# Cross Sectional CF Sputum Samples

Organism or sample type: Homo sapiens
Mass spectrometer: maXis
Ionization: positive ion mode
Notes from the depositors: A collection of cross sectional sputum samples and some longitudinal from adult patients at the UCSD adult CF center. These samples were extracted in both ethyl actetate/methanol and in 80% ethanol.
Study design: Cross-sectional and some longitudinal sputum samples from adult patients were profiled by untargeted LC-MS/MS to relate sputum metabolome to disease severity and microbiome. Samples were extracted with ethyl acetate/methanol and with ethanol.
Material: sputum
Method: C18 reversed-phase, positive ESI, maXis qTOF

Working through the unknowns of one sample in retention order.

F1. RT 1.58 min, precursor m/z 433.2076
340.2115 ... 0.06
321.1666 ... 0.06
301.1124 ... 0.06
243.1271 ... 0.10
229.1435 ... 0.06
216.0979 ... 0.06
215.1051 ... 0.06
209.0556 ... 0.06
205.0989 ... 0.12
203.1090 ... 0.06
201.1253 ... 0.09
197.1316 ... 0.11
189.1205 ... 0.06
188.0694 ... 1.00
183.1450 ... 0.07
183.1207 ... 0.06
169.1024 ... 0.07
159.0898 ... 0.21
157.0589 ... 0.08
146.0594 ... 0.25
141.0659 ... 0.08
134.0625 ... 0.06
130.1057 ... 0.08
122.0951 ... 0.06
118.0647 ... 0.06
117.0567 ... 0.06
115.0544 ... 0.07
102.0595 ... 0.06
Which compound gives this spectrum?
Fragments with one fitting formula: 118.0647 C8H8N+, 115.0544 C9H7+.

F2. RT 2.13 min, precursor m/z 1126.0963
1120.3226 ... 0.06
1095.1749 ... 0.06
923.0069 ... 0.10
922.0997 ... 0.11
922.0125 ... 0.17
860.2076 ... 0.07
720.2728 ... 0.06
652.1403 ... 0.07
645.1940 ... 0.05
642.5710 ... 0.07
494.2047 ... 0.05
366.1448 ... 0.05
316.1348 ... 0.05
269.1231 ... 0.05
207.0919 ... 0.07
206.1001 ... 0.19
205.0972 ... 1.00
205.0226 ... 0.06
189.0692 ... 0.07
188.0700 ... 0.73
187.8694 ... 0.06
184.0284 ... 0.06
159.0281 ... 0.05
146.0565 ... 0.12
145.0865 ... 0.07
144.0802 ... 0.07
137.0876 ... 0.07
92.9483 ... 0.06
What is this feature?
Fragments with one fitting formula: 145.0865 C7H13O3+, 144.0802 C10H10N+.

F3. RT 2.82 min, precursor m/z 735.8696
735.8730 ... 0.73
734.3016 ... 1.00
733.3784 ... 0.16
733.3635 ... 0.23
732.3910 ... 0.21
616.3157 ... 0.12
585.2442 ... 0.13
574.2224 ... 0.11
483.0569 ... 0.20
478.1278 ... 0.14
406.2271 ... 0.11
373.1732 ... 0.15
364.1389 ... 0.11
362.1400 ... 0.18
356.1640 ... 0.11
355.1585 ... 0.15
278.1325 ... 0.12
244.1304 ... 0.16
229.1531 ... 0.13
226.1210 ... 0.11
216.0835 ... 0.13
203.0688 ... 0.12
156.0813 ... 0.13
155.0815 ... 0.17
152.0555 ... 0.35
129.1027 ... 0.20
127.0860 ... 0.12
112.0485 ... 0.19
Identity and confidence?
Fragments with one fitting formula: 156.0813 C11H10N+, 129.1027 C6H13N2O+.

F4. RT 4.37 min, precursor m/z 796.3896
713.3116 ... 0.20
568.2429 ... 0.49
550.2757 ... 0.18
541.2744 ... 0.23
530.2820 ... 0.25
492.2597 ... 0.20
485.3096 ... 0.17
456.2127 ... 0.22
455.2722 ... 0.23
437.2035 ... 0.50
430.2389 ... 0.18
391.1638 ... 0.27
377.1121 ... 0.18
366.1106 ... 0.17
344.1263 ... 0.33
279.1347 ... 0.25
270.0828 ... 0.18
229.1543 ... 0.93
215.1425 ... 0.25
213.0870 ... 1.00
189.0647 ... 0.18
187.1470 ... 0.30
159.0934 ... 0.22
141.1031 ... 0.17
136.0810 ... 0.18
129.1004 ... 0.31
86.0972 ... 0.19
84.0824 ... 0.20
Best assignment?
Fragments with one fitting formula: 141.1031 C7H13N2O+, 86.0972 C5H12N+.

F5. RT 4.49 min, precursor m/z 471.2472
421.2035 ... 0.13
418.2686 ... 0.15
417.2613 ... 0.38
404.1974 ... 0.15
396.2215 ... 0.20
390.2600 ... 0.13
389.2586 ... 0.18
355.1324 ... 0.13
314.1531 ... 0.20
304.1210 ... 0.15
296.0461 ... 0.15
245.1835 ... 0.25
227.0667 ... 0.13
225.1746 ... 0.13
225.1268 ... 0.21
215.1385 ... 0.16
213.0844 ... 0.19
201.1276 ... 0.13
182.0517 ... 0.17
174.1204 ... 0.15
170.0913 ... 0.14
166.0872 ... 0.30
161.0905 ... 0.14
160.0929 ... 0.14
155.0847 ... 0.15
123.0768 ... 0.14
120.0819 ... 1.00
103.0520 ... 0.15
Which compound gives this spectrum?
Fragments with one fitting formula: 166.0872 C9H12NO2+, 120.0819 C8H10N+.

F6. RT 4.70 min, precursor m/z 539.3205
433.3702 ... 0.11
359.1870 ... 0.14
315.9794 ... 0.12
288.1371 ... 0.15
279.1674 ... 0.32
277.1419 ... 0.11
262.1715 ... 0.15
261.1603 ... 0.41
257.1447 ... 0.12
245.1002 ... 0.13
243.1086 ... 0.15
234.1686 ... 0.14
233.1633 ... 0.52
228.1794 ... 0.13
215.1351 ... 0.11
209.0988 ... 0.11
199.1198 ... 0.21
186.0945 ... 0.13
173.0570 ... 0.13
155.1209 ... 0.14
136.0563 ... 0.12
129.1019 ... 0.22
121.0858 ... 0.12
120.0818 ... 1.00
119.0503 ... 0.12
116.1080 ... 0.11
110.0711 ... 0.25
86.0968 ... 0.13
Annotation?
Ion formula probably C25H43N6O7+. This spectrum alone may not be enough to confirm it.
Peak formulas, by exact mass: 86.0968 C5H12N+ | 110.0711 C5H8N3+ | 116.1080 C6H14NO+ | 119.0503 C8H7O+ | 120.0818 C8H10N+ | 129.1019 C6H13N2O+ | 173.0570 C7H5N6+ | 199.1198 C8H15N4O2+ | 243.1086 C9H15N4O4+ | 257.1447 C7H21N4O6+ | 261.1603 C15H21N2O2+ | 262.1715 C20H22+• | 288.1371 C20H18NO+ | 359.1870 C21H27O5+

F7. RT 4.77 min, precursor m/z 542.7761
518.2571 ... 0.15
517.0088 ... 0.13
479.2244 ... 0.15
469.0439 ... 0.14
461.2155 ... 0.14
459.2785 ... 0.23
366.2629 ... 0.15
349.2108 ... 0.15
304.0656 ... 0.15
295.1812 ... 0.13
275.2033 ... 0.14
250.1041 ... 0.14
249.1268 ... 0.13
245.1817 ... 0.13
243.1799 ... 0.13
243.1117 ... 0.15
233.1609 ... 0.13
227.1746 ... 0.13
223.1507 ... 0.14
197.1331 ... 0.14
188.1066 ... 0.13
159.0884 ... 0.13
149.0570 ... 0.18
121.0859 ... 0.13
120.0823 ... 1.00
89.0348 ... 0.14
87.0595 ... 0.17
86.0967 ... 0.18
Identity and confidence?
Fragments with one fitting formula: 86.0967 C5H12N+.

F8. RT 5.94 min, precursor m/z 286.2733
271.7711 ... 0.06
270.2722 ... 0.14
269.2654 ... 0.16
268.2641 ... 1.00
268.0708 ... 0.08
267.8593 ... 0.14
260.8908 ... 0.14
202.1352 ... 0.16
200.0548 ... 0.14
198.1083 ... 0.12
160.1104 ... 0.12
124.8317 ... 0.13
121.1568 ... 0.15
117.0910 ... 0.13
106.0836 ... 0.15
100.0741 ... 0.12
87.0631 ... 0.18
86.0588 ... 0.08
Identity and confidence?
C17H36NO2+; most likely C17H35NO2 as [M+H]+. No structure assigned. Some main peaks are unassigned, so the spectrum may be mixed.

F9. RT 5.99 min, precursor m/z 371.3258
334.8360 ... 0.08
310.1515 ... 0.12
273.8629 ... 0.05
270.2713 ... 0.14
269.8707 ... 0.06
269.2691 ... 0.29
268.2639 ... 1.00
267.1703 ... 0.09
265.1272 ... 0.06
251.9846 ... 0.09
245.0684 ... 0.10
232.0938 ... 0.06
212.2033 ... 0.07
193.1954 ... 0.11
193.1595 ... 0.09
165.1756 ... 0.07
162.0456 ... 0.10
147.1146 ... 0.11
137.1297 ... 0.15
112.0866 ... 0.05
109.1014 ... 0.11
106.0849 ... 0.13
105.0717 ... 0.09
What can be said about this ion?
Ion formula probably C21H43N2O3+.
Peak formulas, by exact mass: 109.1014 C8H13+ | 193.1595 C13H21O+ | 193.1954 C14H25+ | 268.2639 C17H34NO+

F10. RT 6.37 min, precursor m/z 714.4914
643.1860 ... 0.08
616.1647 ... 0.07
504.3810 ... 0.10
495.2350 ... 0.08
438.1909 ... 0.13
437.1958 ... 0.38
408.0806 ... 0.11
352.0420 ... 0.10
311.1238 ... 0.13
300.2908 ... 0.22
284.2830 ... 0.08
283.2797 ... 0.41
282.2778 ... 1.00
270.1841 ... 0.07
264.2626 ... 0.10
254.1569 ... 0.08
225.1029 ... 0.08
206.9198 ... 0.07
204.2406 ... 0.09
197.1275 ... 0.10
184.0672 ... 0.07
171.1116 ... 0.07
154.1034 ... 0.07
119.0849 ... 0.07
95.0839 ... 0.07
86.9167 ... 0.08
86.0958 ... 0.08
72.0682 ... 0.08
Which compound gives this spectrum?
Fragments with one fitting formula: 119.0849 C9H11+, 86.0958 C5H12N+.

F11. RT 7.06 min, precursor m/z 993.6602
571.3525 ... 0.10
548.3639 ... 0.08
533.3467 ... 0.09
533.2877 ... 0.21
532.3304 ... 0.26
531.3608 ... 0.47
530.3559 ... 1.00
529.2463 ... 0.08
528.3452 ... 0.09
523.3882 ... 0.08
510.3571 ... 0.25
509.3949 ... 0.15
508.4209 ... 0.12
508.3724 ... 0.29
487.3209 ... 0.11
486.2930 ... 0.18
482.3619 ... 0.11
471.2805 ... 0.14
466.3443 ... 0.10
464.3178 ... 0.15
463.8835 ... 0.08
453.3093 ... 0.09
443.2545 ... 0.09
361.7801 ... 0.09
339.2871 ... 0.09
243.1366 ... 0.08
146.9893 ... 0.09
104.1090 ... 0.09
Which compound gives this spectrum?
Ion formula probably C54H98KO13+. This ion alone may not settle the call. Some main peaks are unassigned, so the spectrum may be mixed.

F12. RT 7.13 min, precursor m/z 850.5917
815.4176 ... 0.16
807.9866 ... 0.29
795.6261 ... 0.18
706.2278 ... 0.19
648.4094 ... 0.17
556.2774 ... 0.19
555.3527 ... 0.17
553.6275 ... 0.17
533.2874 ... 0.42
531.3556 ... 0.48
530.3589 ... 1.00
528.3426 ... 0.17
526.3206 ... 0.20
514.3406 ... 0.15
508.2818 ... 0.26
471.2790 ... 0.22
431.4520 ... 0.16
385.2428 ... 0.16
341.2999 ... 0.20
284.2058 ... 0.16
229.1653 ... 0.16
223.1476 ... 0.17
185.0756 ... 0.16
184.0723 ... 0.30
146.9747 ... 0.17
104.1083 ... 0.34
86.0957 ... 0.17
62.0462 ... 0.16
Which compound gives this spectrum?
Tentatively the lipid PC 40:5;O2 (C48H86NO10P, [M+H-H2O]+).

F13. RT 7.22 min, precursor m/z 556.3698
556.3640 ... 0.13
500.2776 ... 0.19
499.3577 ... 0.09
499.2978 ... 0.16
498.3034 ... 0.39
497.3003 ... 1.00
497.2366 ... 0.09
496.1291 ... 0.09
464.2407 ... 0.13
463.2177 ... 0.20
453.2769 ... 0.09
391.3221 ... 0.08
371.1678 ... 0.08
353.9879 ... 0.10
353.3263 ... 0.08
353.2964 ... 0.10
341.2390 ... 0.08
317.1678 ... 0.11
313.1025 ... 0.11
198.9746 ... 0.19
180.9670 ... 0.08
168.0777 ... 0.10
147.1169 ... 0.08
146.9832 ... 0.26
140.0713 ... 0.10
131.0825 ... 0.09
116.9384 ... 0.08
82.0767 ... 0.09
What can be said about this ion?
Ion formula probably C28H56NNaO6P+. A better scan would help confirm this.

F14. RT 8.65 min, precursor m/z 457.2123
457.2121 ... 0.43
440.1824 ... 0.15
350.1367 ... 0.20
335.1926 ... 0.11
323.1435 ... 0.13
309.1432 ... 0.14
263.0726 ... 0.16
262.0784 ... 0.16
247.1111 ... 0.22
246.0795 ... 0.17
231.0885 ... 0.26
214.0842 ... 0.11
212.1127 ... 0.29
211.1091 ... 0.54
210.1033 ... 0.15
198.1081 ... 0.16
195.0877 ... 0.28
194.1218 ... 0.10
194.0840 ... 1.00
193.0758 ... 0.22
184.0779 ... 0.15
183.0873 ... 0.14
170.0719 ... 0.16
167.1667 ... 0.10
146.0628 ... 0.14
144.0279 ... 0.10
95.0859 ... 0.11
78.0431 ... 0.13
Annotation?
Tentatively Sudan Black B, CC1(C)Nc2cccc3c(N=Nc4ccc(N=Nc5ccccc5)c5ccccc45)ccc(c23)N1 (C29H24N6, [M+H]+).
Peak formulas, by exact mass: 95.0859 C7H11+ | 170.0719 C10H8N3+ | 193.0758 C13H9N2+ | 194.0840 C13H10N2+• | 210.1033 C13H12N3+ | 211.1091 C13H13N3+• | 247.1111 C16H13N3+• | 323.1435 C22H17N3+• | 457.2121 C29H25N6+ (precursor)
Structure candidates for C29H24N6 [M+H]+, most likely first: Sudan Black B, CC1(C)Nc2cccc3c(N=Nc4ccc(N=Nc5ccccc5)c5ccccc45)ccc(c23)N1 (0.56) | CC1(C)Nc2cccc3ccc(N=Nc4ccc(N=Nc5ccccc5)c5ccccc45)c(c23)N1 (0.14) | CC1(C)Nc2cccc3c(N=Nc4c(N=Nc5ccccc5)ccc5ccccc45)ccc(c23)N1 (0.13) | not listed (0.17)

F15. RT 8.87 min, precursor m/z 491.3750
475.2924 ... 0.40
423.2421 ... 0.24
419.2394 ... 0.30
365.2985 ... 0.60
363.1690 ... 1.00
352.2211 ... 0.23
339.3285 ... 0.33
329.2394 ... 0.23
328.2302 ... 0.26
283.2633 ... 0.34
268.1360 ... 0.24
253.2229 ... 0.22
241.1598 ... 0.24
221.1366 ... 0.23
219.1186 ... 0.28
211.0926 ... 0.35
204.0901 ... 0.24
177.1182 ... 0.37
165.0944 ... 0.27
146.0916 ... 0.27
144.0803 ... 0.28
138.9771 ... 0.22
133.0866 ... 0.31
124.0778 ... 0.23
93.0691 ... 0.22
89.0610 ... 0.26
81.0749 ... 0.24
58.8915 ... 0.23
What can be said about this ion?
Fragments with one fitting formula: 146.0916 C5H12N3O2+, 144.0803 C10H10N+, 133.0866 C6H13O3+.
